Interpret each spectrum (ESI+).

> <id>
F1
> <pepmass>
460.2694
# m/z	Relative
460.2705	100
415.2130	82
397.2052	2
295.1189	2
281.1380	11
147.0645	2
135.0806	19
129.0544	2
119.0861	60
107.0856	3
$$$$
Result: Ion formula probably C26H38NO6+. Eluted at 0.5 min.
Peak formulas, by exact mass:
  119.0861 C9H11+
  135.0806 C9H11O+
  281.1380 C15H21O5+ (C11H17NO lost)
  415.2130 C24H31O6+ (C2H7N lost)
  460.2705 C26H38NO6+ precursor

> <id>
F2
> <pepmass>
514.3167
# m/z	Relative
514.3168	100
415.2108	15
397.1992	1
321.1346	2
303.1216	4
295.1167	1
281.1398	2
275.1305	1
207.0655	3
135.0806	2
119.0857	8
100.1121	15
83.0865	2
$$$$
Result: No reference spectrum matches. Tentative formulas, best first: C30H44NO6+ (score 0.52, explains 100%). Assuming C30H44NO6+: fragment formulas: 415.2108 C24H31O6+, 321.1346 C17H21O6+, 303.1216 C17H19O5+, 281.1398 C15H21O5+, 207.0655 C11H11O4+, 135.0806 C9H11O+, 119.0857 C9H11+, 100.1121 C6H14N+, 83.0865 C6H11+. Eluted at 0.5 min.

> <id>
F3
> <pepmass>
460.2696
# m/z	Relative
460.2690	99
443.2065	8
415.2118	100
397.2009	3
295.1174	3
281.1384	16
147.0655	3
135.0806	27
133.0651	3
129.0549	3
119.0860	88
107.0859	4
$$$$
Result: Ion formula probably C26H38NO6+. Eluted at 0.7 min.
Peak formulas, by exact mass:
  107.0859 C8H11+
  119.0860 C9H11+
  135.0806 C9H11O+
  281.1384 C15H21O5+ (C11H17NO lost)
  415.2118 C24H31O6+ (C2H7N lost)
  460.2690 C26H38NO6+ precursor

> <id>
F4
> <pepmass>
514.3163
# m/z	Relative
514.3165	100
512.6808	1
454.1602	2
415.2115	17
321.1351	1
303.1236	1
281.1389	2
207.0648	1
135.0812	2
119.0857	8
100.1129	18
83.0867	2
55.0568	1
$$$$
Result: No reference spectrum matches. Tentative formulas, best first: C30H44NO6+ (score 0.45, explains 79%). By mass alone: 135.0812 C9H11O+, 119.0857 C9H11+, 100.1129 C6H14N+. Eluted at 0.7 min.

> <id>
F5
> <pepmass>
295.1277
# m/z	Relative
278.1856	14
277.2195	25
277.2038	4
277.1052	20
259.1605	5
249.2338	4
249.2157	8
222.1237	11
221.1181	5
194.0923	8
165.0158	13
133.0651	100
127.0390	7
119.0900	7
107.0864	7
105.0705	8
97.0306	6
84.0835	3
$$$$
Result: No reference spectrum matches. Tentative formulas, best first: C14H19N2O5+ (score 0.13, explains 41%). By mass alone: 107.0864 C8H11+, 105.0705 C8H9+. Eluted at 0.8 min.

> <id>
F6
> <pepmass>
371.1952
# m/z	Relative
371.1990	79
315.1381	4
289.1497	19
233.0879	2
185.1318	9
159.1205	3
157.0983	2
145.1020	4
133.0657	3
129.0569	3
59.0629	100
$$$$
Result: Composition C21H27N2O4+; not identified further. Another ion of the same compound would help confirm this. Much of the strong signal is not assigned to this ion. Eluted at 1.1 min.

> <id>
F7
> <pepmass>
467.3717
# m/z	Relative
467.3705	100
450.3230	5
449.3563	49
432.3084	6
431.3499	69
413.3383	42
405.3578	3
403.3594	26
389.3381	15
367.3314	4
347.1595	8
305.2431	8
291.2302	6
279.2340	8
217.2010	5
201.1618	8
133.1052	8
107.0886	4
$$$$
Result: Ion formula probably C28H51O5+. A better scan would help confirm this. Eluted at 1.1 min.

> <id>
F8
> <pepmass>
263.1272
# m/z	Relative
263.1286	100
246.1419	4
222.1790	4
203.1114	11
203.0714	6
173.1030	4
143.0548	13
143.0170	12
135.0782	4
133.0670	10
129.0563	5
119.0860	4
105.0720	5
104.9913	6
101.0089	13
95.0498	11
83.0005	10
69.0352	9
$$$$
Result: Ion formula probably C15H19O4+. A better scan would help confirm this. Eluted at 1.1 min.

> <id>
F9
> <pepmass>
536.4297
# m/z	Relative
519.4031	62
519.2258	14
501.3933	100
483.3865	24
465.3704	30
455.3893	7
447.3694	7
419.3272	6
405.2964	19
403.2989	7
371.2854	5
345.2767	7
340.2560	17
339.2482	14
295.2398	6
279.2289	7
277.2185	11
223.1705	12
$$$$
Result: C32H58NO5+; most likely C32H54O5 as [M+NH4]+. No structure assigned. Eluted at 1.3 min.
Peak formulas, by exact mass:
  223.1705 C14H23O2+
  345.2767 C23H37O2+ (C9H21NO3 lost)
  455.3893 C31H51O2+ (CH7NO3 lost)
  465.3704 C32H49O2+ (H9NO3 lost)
  483.3865 C32H51O3+ (2 H2O + NH3 lost)
  501.3933 C32H53O4+ (H2O + NH3 lost)
  519.4031 C32H55O5+ (NH3 lost)

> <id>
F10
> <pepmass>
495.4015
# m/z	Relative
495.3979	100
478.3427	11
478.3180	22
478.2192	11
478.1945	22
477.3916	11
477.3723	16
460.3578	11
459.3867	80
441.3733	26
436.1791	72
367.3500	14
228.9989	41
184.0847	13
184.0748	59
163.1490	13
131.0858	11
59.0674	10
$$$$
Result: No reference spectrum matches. No confident formula. Neutral losses: H2O to 477.3916. By mass alone: 163.1490 C12H19+, 131.0858 C10H11+. Eluted at 1.5 min.

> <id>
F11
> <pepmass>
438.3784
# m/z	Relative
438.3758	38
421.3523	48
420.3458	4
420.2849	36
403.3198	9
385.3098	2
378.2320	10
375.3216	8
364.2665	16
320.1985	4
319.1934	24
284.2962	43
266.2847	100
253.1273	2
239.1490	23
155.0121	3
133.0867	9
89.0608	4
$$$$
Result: Composition C23H52NO6+; not identified further. A better scan would help confirm this. Eluted at 1.9 min.

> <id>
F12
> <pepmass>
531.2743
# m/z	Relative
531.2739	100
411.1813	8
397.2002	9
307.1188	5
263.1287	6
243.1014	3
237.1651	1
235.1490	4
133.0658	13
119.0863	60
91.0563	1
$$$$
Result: Ion formula probably C33H39O6+. Another ion of the same compound would help confirm this. Eluted at 2.1 min.
Peak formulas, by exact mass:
  119.0863 C9H11+
  133.0658 C9H9O+
  235.1490 C18H19+
  243.1014 C15H15O3+
  263.1287 C15H19O4+
  307.1188 C16H19O6+
  397.2002 C24H29O5+ (C9H10O lost)
  411.1813 C24H27O6+ (C9H12 lost)
  531.2739 C33H39O6+ precursor

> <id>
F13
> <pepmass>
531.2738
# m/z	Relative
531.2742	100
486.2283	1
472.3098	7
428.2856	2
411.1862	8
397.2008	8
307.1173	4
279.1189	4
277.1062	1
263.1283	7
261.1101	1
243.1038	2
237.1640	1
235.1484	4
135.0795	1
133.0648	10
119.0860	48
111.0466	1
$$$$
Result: Ion formula probably C33H39O6+. Another ion of the same compound would help confirm this. Eluted at 2.3 min.
Peak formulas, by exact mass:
  119.0860 C9H11+
  133.0648 C9H9O+
  235.1484 C18H19+
  263.1283 C15H19O4+
  307.1173 C16H19O6+
  397.2008 C24H29O5+ (C9H10O lost)
  531.2742 C33H39O6+ precursor

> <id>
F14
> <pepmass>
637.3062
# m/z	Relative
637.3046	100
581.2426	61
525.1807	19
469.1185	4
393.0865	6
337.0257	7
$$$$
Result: Ion formula probably C33H51O8P2+. Another ion of the same compound would help confirm this. Eluted at 2.6 min.
Peak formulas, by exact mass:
  393.0865 C15H23O8P2+
  469.1185 C21H27O8P2+ (C12H24 lost)
  525.1807 C25H35O8P2+ (C8H16 lost)
  581.2426 C29H43O8P2+ (C4H8 lost)
  637.3046 C33H51O8P2+ precursor

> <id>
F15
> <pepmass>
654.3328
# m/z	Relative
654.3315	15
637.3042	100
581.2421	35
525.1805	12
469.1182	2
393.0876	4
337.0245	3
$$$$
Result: Tentatively CC(C)(C)c1ccc(OP2(=O)OCC3(CO2)COP(=O)(Oc2ccc(C(C)(C)C)cc2C(C)(C)C)OC3)c(C(C)(C)C)c1 (C33H50O8P2, [M+NH4]+). Eluted at 2.6 min.
Possible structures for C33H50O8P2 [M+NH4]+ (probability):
  0.63 CC(C)(C)c1ccc(OP2(=O)OCC3(CO2)COP(=O)(Oc2ccc(C(C)(C)C)cc2C(C)(C)C)OC3)c(C(C)(C)C)c1
  0.37 none of these
Peak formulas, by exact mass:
  525.1805 C25H35O8P2+ (C8H19N lost)
  581.2421 C29H43O8P2+ (C4H11N lost)
  637.3042 C33H51O8P2+ (NH3 lost)
  654.3315 C33H54NO8P2+ precursor

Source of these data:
Sample origin: Homo sapiens
Material: plasma
Clinical group: scleroderma, low risk of PAH
Method: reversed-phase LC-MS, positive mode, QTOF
Treatment: peak exercise
Data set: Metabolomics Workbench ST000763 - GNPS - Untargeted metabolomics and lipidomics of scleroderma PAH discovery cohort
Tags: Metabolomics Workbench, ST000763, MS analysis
